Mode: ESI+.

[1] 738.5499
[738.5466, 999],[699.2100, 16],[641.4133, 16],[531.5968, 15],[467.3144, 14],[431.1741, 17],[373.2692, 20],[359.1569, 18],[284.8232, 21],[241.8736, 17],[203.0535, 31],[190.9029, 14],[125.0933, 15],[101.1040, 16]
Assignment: Ion formula probably C40H77NNaO9+. This ion alone may not settle the call. Eluted at 571 s.

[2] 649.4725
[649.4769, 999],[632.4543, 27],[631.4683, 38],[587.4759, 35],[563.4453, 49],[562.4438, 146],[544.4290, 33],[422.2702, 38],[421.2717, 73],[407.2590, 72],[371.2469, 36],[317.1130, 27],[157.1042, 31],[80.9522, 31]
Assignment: Ion formula probably C35H66N2NaO7+. A better scan would help confirm this. Eluted at 577 s.

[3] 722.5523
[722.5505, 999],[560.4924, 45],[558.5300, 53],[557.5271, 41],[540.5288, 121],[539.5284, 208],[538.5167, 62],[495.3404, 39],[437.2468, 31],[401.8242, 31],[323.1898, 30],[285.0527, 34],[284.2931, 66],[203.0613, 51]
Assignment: Ion formula probably C40H77NNaO8+. A better scan would help confirm this. Eluted at 581 s.

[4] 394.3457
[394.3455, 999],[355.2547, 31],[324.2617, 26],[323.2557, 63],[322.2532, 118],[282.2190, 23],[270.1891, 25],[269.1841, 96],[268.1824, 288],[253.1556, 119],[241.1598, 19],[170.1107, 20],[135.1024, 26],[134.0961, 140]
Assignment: The ion is C28H44N+. A better scan would help confirm this. Eluted at 582 s.

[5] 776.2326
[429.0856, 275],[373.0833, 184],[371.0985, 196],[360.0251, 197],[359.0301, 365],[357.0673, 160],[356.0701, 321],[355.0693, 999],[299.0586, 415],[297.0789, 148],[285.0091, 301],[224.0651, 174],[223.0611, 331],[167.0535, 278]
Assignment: Likely siloxane background ion. Eluted at 583 s.

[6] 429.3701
[429.3741, 147] C29H49O2+ (precursor),[303.2375, 67],[233.1505, 84],[205.1209, 241],[201.1275, 81] C14H17O+,[191.1056, 242] C12H15O2+,[187.1159, 51],[177.0895, 219],[175.1123, 78] C12H15O+,[173.0992, 51],[165.0904, 999] C10H13O2+,[163.1107, 62] C11H15O+,[149.0973, 157],[135.0830, 75]
Assignment: The ion is C29H49O2+. A better scan would help confirm this. Eluted at 585 s.

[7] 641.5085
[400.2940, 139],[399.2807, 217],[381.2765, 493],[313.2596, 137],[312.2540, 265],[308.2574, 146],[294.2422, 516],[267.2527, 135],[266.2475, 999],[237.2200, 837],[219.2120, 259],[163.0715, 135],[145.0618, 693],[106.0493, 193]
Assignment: Likely formula C36H68N2O7 ([M+H]+, ion C36H69N2O7+). Eluted at 586 s.

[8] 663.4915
[663.4916, 999] C36H68N2NaO7+ (precursor),[646.4871, 19] C36H67N2NaO6+•,[645.4795, 52] C36H66N2NaO6+ (loss of H2O),[601.4952, 18],[577.4637, 46],[576.4592, 143] C33H63NNaO5+ (loss of C3H5NO2),[559.4514, 9],[558.4459, 18],[530.4515, 10],[422.2705, 29],[421.2665, 163] C21H38N2NaO5+,[403.2588, 18],[334.2320, 28],[128.0327, 21] C3H7NNaO3+
Assignment: Tentatively Topostin D (D640), CCCCCCCCCCCCCC(CC(=O)NCC(=O)NC(CO)C(=O)O)OC(=O)CCCCCCCCCCCC(C)C or a related isomer (C36H68N2O7, [M+Na]+). Class: Carboxylic acids and derivatives. Eluted at 589 s.
Candidates for C36H68N2O7 [M+Na]+, with the chance of each: 30% CC(C)CCCCCCCCCCCC(=O)OC(CCCCCCCCCCC(C)C)CC(=O)NCC(=O)NC(CO)C(=O)O; 11% Topostin D (D640), CCCCCCCCCCCCCC(CC(=O)NCC(=O)NC(CO)C(=O)O)OC(=O)CCCCCCCCCCCC(C)C; 4% NAGlySer 15:0/16:0, CCCCCCCCCCCCCCC(=O)OC(CCCCCCCC)CCCCCCC(=O)NCC(=O)NC(CO)C(=O)O; 3% CC(C)CCCCCCCCCCCC(CC(=O)NCC(=O)NC(CO)C(=O)O)OC(=O)CCCCCCCCCCC(C)C (in silico); 52% not listed

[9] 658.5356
[399.2850, 279] C21H39N2O5+,[382.2831, 96],[381.2743, 469],[312.2524, 315] C18H34NO3+,[295.2453, 198],[294.2420, 790] C18H32NO2+,[284.2569, 107],[267.2494, 99],[266.2460, 528],[238.2279, 119] C14H28N3+,[237.2209, 999] C16H29O+,[163.0702, 94],[145.0607, 386] C5H9N2O3+,[106.0511, 168]
Assignment: Likely formula C36H68N2O7 ([M+NH4]+, ion C36H72N3O7+). Class: Carboxylic acids and derivatives. Eluted at 590 s.
Candidates for C36H68N2O7 [M+NH4]+, with the chance of each: 16% NAGlySer 15:0/16:0, CCCCCCCCCCCCCCC(=O)OC(CCCCCCCC)CCCCCCC(=O)NCC(=O)NC(CO)C(=O)O; 14% CC(C)CCCCCCCCCCCC(=O)OC(CCCCCCCCCCC(C)C)CC(=O)NCC(=O)NC(CO)C(=O)O; 5% Topostin D (D640), CCCCCCCCCCCCCC(CC(=O)NCC(=O)NC(CO)C(=O)O)OC(=O)CCCCCCCCCCCC(C)C; 65% not listed

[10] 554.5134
[552.5487, 75],[536.5123, 27],[521.5052, 30],[520.5032, 29],[310.3126, 26],[299.0629, 30],[283.2836, 47],[282.2804, 169],[266.2714, 30],[265.2694, 270],[264.2688, 999] C18H34N+,[253.2741, 70],[252.2674, 196] C17H34N+,[137.1305, 37]
Assignment: Ion formula probably C34H68NO4+. A better scan would help confirm this. Eluted at 594 s.

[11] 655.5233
[414.3012, 90],[413.2993, 399] C22H41N2O5+,[396.2884, 117] C23H40O5+•,[395.2896, 506] C22H39N2O4+,[327.2738, 97],[326.2667, 331],[309.2638, 133],[308.2578, 999] C19H34NO2+,[281.2646, 170],[280.2628, 950] C18H34NO+,[251.2369, 483] C17H31O+,[233.2254, 373] C17H29+,[145.0609, 726] C5H9N2O3+,[106.0500, 165] C3H8NO3+
Assignment: Likely formula C37H70N2O7 ([M+H]+, ion C37H71N2O7+). Class: Carboxylic acids and derivatives. Eluted at 598 s.
Candidates for C37H70N2O7 [M+H]+, with the chance of each: 30% CC(C)CCCCCCCCCCCC(=O)OC(CCCCCCCCCCCC(C)C)CC(=O)NCC(=O)NC(CO)C(=O)O; 13% NAGlySer 15:0/17:0, CCCCCCCCCCCCCCC(=O)OC(CCCCCCCC)CCCCCCCC(=O)NCC(=O)NC(CO)C(=O)O; 57% not listed

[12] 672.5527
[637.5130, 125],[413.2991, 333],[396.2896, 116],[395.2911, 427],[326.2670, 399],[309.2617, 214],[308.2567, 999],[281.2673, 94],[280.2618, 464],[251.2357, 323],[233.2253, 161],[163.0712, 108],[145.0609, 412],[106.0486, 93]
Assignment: Ion formula probably C37H74N3O7+. This ion alone may not settle the call. Eluted at 599 s.

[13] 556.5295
[540.5287, 80],[539.5212, 431],[538.5178, 819] C34H68NO3+ (loss of H2O),[521.5094, 224],[520.5078, 434] C34H66NO2+ (loss of 2 H2O),[326.3061, 105] C20H40NO2+,[302.3014, 112],[285.2982, 222],[284.2942, 999] C18H38NO+,[267.2879, 100],[266.2837, 559] C18H36N+,[254.2813, 111],[254.2473, 187] C16H32NO+,[109.1020, 86] C8H13+
Assignment: Probably Cer 34:0;O3, C34H69NO4, as [M+H]+. Eluted at 605 s.

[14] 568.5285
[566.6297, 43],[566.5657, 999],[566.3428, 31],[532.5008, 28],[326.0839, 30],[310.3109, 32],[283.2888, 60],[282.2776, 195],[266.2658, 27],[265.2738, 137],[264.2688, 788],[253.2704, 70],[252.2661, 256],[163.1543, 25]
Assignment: The ion is C35H70NO4+. A better scan would help confirm this. Eluted at 606 s.

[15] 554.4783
[518.4872, 77],[330.2652, 103],[312.2530, 213] C18H34NO3+,[282.2783, 192] C18H36NO+,[265.2698, 163],[264.2686, 999] C18H34N+,[253.2735, 59],[252.2695, 265] C17H34N+,[238.2238, 69],[237.2186, 130],[219.2117, 140],[147.0406, 57],[121.0989, 48],[107.0836, 57]
Assignment: Ion formula probably C33H64NO5+. A better scan would help confirm this. Eluted at 610 s.

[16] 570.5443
[554.5375, 70],[553.5352, 318],[552.5320, 625],[535.5269, 145],[534.5227, 361] C35H68NO2+ (loss of 2 H2O),[326.3062, 93] C20H40NO2+,[302.3064, 104] C18H40NO2+,[285.2954, 175],[284.2947, 999] C18H38NO+,[268.2637, 168] C17H34NO+,[267.2866, 100],[266.2841, 550] C18H36N+,[254.2795, 128],[251.2357, 73]
Assignment: Probably Cer 35:0;O3, C35H71NO4, as [M+H]+. A better scan would help confirm this. Eluted at 618 s.

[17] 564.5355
[546.5234, 22],[433.2007, 21],[380.0783, 21],[283.2820, 49],[282.2820, 138],[265.2701, 168],[264.2677, 999] C18H34N+,[262.2532, 81] C18H32N+,[253.2698, 68],[252.2701, 144],[195.0352, 29],[184.8912, 28],[109.1028, 27],[97.1091, 26]
Assignment: Tentatively the lipid Cer 36:2;O2 (C36H69NO3, [M+H]+). A better scan would help confirm this. Eluted at 633 s.

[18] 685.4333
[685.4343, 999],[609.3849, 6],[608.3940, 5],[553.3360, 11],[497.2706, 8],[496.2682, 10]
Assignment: Ion formula probably C42H63NaO4P+. This ion alone may not settle the call. Eluted at 646 s.

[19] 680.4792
[664.4565, 134],[663.4536, 286] C42H64O4P+ (loss of NH3),[608.3961, 214],[607.3939, 446],[553.3386, 40],[552.3314, 240],[551.3303, 723] C34H48O4P+,[497.2708, 41],[496.2670, 305],[495.2668, 999] C30H40O4P+,[495.2199, 42],[440.2094, 40],[439.2050, 243] C26H32O4P+,[383.1386, 63]
Assignment: Likely Tris(2,4-di-tert-butylphenyl)phosphate, CC(C)(C)c1ccc(OP(=O)(Oc2ccc(C(C)(C)C)cc2C(C)(C)C)Oc2ccc(C(C)(C)C)cc2C(C)(C)C)c(C(C)(C)C)c1 (C42H63O4P, [M+NH4]+). Class: Organic phosphoric acids and derivatives. Eluted at 646 s.
Candidates for C42H63O4P [M+NH4]+, with the chance of each: 80% Tris(2,4-di-tert-butylphenyl)phosphate, CC(C)(C)c1ccc(OP(=O)(Oc2ccc(C(C)(C)C)cc2C(C)(C)C)Oc2ccc(C(C)(C)C)cc2C(C)(C)C)c(C(C)(C)C)c1; 20% not listed

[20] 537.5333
[537.5259, 28],[419.2533, 16],[317.0496, 18],[309.1440, 22],[300.3063, 30],[299.3019, 189],[283.2798, 258],[282.2784, 999] C18H36NO+,[281.2966, 117],[254.9836, 15],[254.2449, 21],[184.0471, 20],[132.9853, 17],[80.9421, 16]
Assignment: Likely formula C34H68N2O2 ([M+H]+, ion C34H69N2O2+). A better scan would help confirm this. Eluted at 672 s.
Candidates for C34H68N2O2 [M+H]+, with the chance of each: 45% N-[2-(hexadecanoylamino)ethyl]hexadecanamide, CCCCCCCCCCCCCCCC(=O)NCCNC(=O)CCCCCCCCCCCCCCC; 55% not listed

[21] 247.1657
[229.0817, 58],[204.1407, 74],[204.1284, 67],[191.0889, 57],[190.1006, 85],[189.1121, 67],[188.0943, 55],[174.1084, 54],[165.1132, 58] C8H13N4+ (loss of C4H6N2),[149.0877, 144],[148.0860, 242] C8H10N3+ (loss of C4H9N3),[133.0772, 67],[124.0868, 999] C6H10N3+,[107.0538, 78]
Assignment: Ion formula probably C12H19N6+. A better scan would help confirm this. Eluted at 727 s.

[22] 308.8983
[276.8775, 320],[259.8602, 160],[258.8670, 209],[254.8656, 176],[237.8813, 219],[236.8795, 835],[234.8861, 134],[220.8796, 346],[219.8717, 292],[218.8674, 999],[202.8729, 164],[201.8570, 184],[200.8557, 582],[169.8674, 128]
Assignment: Likely inorganic or metal-containing ion. Eluted at 730 s.

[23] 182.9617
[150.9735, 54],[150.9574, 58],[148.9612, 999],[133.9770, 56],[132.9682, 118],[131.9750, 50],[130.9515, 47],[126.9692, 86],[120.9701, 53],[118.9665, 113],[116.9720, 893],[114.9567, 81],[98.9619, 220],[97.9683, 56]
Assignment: Likely inorganic or metal-containing ion. Eluted at 731 s.

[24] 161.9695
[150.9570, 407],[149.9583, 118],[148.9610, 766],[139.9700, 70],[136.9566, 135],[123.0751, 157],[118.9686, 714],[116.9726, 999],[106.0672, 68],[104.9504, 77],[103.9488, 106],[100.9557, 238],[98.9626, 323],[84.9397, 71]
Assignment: Likely inorganic or metal-containing ion. Eluted at 732 s.

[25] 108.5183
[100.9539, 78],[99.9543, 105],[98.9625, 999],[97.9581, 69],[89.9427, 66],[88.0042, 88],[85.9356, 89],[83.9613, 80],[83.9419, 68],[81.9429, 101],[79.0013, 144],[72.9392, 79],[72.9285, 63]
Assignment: Likely inorganic or metal-containing ion. A better scan would help confirm this. Eluted at 732 s.

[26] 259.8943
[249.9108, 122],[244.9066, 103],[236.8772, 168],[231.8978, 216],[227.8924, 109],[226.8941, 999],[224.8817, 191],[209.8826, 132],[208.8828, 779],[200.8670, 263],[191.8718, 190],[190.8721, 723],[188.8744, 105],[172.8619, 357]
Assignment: Likely inorganic or metal-containing ion. Eluted at 734 s.

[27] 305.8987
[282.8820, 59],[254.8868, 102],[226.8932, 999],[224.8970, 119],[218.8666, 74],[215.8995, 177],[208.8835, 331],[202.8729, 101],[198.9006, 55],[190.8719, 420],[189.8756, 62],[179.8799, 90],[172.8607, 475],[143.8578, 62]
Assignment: Likely inorganic or metal-containing ion. Eluted at 741 s.

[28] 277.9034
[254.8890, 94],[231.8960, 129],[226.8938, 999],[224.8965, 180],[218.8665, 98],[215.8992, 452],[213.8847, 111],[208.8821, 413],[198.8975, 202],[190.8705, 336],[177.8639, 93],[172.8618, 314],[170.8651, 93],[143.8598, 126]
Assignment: Likely inorganic or metal-containing ion. Eluted at 742 s.

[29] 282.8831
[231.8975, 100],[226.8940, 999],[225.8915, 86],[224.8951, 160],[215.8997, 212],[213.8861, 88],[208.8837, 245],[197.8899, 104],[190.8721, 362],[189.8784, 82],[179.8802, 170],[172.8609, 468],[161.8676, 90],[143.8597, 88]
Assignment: Likely inorganic or metal-containing ion. Eluted at 747 s.

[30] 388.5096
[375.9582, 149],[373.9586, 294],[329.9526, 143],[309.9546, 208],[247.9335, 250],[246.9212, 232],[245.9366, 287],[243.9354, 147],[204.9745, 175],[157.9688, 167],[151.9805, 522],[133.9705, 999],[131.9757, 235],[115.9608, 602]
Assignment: Likely inorganic or metal-containing ion. Eluted at 748 s.

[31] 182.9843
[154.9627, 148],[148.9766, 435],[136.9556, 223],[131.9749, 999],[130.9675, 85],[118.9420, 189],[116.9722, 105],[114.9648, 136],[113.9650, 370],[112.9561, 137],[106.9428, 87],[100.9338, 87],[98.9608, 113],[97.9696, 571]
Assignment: Likely inorganic or metal-containing ion. Eluted at 752 s.

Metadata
Sample origin: Mus musculus
Acquired on: impact
Study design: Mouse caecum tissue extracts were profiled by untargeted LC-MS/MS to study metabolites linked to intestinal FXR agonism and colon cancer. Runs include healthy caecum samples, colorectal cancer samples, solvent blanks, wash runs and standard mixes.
Sample metadata: health: healthy; method: C18 RP-UHPLC, Bruker Maxis Impact, positive ESI; extract: methanol-water (1:1); material: caecum tissue
Study: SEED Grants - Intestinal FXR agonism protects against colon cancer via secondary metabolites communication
